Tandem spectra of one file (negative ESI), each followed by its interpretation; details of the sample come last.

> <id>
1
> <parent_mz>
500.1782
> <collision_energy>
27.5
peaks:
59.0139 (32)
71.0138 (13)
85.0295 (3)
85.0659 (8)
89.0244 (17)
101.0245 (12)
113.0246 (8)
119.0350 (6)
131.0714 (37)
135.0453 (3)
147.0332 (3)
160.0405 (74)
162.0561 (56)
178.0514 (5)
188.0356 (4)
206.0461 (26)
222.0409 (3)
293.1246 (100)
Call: Ranked ion formulas (unconfirmed): C22H30NO12- 0.60. Under C22H30NO12-: fragments: 293.1246 C12H21O8-, 206.0461 C10H8NO4-, 188.0356 C10H6NO3-, 178.0514 C9H8NO3-, 162.0561 C9H8NO2-, 160.0405 C9H6NO2-, 131.0714 C6H11O3-, 119.0350 C4H7O4-, 113.0246 C5H5O3-, 101.0245 C4H5O3-, 89.0244 C3H5O3-, 85.0659 C5H9O-, 71.0138 C3H3O2-, 59.0139 C2H3O2-.

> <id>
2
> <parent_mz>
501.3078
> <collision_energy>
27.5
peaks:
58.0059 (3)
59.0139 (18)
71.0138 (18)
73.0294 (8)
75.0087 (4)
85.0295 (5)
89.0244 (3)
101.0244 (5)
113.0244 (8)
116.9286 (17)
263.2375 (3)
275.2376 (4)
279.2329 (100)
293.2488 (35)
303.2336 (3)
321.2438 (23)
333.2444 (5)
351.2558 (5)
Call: Ion formula probably C26H45O9-.
Peaks: 59.0139 C2H3O2- | 71.0138 C3H3O2- | 73.0294 C3H5O2- | 75.0087 C2H3O3- | 85.0295 C4H5O2- | 101.0244 C4H5O3- | 113.0244 C5H5O3- | 275.2376 C19H31O- | 279.2329 C18H31O2- | 293.2488 C19H33O2- | 321.2438 C20H33O3- loss of C6H12O6

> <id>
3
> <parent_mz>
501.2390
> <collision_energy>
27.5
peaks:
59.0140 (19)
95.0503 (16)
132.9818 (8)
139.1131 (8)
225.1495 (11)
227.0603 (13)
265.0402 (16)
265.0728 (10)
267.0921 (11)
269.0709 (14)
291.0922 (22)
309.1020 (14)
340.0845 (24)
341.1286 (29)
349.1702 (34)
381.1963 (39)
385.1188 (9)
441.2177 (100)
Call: Ion formula probably C30H33N2O5-.
Peaks: 59.0140 C2H3O2- | 95.0503 C6H7O- | 139.1131 C9H15O- | 225.1495 C13H21O3- | 267.0921 C19H11N2- | 309.1020 C21H13N2O- loss of C9H20O4 | 340.0845 C21H12N2O3-• | 341.1286 C22H17N2O2- loss of C8H16O3 | 349.1702 C25H21N2- loss of C5H12O5 | 381.1963 C26H25N2O- loss of C4H8O4 | 385.1188 C23H17N2O4- loss of C7H16O | 441.2177 C28H29N2O3- loss of C2H4O2

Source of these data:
Species named by the depositors: Zea mays
MS platform: Q Exactive
Study: Reference metabolome of Zea mays, several tissues, redundant spectra removed
